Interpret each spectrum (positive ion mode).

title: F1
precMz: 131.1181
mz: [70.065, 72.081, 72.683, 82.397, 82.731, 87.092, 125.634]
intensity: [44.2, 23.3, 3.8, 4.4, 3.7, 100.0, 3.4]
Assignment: Likely formula C6H14N2O ([M+H]+, ion C6H15N2O+). Elutes at 951 s.
Peaks: 87.092 C4H11N2+ (C2H4O lost) | 72.081 C4H10N+ (C2H5NO lost) | 70.065 C4H8N+ (C2H7NO lost)

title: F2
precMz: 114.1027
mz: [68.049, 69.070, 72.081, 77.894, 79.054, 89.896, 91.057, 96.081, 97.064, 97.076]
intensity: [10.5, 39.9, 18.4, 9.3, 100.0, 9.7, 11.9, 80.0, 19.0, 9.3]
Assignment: Likely formula C5H11N3 ([M+H]+, ion C5H12N3+). Elutes at 825 s.

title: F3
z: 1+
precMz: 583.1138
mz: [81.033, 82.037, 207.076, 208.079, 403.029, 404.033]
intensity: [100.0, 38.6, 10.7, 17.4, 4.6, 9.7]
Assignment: [M+NH4]+ of C16H26N2O16P2; probably dTDP-D-glucose, Cc1cn(C2CC(O)C(COP(=O)(O)OP(=O)(O)OC3OC(CO)C(O)C(O)C3O)O2)c(=O)[nH]c1=O or a near isomer. The selected precursor is its M+1 isotope peak. Elutes at 383 s.

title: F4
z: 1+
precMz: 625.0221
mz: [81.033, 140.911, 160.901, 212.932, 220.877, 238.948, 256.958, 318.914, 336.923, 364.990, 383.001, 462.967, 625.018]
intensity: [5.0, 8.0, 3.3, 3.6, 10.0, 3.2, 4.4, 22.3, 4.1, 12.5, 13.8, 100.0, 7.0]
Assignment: Likely inorganic or metal-containing ion. Elutes at 383 s.

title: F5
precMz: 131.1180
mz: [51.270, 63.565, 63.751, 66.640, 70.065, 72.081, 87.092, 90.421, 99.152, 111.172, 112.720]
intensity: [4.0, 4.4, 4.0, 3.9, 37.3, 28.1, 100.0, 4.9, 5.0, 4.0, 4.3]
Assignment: Likely formula C6H14N2O ([M+H]+, ion C6H15N2O+). Elutes at 934 s.
Peaks: 87.092 C4H11N2+ (C2H4O lost) | 72.081 C4H10N+ (C2H5NO lost) | 70.065 C4H8N+ (C2H7NO lost)

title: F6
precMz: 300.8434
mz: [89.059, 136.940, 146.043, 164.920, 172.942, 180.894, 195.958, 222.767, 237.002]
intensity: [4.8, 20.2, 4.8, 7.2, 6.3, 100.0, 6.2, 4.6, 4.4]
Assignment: Likely inorganic or metal-containing ion. Elutes at 400 s.

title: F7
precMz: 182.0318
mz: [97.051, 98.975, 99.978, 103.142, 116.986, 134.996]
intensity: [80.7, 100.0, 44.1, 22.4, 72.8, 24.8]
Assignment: Likely inorganic or metal-containing ion. Elutes at 469 s.

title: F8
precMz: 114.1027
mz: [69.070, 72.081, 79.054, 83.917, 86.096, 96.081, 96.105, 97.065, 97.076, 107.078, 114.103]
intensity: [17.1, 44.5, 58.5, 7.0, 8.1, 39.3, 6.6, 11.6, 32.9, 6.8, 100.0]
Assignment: Likely formula C5H11N3 ([M+H]+, ion C5H12N3+). Elutes at 786 s.

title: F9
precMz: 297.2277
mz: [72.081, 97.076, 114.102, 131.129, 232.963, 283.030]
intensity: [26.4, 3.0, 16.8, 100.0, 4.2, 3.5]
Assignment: Low-mass fragments fit 131.129 C5H15N4+, 114.102 C5H12N3+, 72.081 C4H10N+. Formula candidates: C15H29N4O2+, score 0.09. Elutes at 749 s.

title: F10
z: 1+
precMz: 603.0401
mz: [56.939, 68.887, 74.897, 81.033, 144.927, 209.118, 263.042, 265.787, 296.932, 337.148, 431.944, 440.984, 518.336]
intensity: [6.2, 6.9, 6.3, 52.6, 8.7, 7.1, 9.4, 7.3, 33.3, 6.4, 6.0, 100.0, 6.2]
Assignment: Tentative composition C16H26KN2O16P2+. Another ion of the same compound would help confirm this. Elutes at 388 s.

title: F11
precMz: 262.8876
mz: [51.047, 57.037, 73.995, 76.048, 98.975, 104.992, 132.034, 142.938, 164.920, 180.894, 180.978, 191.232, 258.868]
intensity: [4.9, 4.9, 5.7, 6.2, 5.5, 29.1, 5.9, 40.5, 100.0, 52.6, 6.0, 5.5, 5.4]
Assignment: Likely inorganic or metal-containing ion. Elutes at 400 s.

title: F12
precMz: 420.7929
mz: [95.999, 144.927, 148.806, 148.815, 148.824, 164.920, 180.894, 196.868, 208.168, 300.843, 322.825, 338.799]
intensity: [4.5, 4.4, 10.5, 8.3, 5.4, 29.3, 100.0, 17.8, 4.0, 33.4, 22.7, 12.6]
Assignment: Likely inorganic or metal-containing ion. Elutes at 401 s.

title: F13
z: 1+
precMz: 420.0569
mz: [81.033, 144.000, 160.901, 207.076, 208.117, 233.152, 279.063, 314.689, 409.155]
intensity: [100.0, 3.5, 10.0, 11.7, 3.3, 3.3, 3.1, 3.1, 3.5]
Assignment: Tentatively TDP, Cc1cn(C2CC(O)C(COP(=O)(O)OP(=O)(O)O)O2)c(=O)[nH]c1=O (C10H16N2O11P2, [M+NH4]+). Elutes at 426 s.
Peaks: 207.076 C10H11N2O3+ | 81.033 C5H5O+
Chance of each structure for C10H16N2O11P2 [M+NH4]+: 69% TDP, Cc1cn(C2CC(O)C(COP(=O)(O)OP(=O)(O)O)O2)c(=O)[nH]c1=O | 9% Thymidine-3',5'-diphosphate, Cc1cn(C2CC(OP(=O)(O)O)C(COP(=O)(O)O)O2)c(=O)[nH]c1=O | 22% none of these

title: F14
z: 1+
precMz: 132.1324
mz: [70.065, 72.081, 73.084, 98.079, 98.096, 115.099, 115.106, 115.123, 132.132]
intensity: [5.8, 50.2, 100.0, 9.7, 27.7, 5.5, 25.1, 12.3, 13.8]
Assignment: The ion is C5H15N4+. The selected precursor is its M+1 isotope peak. Elutes at 768 s.

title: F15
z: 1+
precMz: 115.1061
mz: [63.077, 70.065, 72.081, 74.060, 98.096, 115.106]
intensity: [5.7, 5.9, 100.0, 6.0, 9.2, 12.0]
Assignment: Unknown. Elutes at 767 s.

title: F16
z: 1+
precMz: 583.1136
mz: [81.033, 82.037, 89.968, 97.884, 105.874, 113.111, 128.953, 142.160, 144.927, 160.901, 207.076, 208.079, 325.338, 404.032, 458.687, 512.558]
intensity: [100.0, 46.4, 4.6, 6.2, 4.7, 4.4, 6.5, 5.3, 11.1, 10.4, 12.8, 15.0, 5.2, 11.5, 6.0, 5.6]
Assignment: [M+NH4]+ of C16H26N2O16P2; probably dTDP-D-glucose, Cc1cn(C2CC(O)C(COP(=O)(O)OP(=O)(O)OC3OC(CO)C(O)C(O)C3O)O2)c(=O)[nH]c1=O or a near isomer. The selected precursor is its M+1 isotope peak. Elutes at 426 s.

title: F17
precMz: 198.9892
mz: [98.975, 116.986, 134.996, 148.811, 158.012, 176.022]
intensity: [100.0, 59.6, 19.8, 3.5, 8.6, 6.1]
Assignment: Reads as calcium adduct ion (CaC4H8O5Na+). Elutes at 948 s.

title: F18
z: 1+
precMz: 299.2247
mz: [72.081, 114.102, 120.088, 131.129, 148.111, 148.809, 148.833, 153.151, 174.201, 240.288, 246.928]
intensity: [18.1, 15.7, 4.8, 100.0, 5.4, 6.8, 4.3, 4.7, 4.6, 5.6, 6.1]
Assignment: Low-mass fragments fit 131.129 C5H15N4+, 114.102 C5H12N3+, 72.081 C4H10N+. Elutes at 753 s.

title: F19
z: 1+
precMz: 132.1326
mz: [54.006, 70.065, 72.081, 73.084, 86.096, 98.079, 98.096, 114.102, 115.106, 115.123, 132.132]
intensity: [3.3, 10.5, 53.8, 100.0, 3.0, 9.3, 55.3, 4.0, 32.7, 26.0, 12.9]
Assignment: The ion is C5H15N4+. The selected precursor is its M+1 isotope peak. Elutes at 742 s.

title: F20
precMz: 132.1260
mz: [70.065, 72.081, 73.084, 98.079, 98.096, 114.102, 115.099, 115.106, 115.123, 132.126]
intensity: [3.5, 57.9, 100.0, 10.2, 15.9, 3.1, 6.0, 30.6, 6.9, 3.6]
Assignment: Low-mass fragments fit 115.123 C6H15N2+, 72.081 C4H10N+. Elutes at 756 s.

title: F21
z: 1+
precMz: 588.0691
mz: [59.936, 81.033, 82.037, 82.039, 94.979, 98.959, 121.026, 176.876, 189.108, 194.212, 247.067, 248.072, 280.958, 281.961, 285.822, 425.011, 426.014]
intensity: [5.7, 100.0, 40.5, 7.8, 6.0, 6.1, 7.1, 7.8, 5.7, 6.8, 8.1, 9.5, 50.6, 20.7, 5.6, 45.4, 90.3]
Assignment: The ion is C16H26N2NaO16P2+. The selected precursor is its M+1 isotope peak. Elutes at 385 s.

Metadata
Mass spectrometer: Thermo Fusion
Run type: standard
Method: positive ion mode
Material: metabolite standards
Title: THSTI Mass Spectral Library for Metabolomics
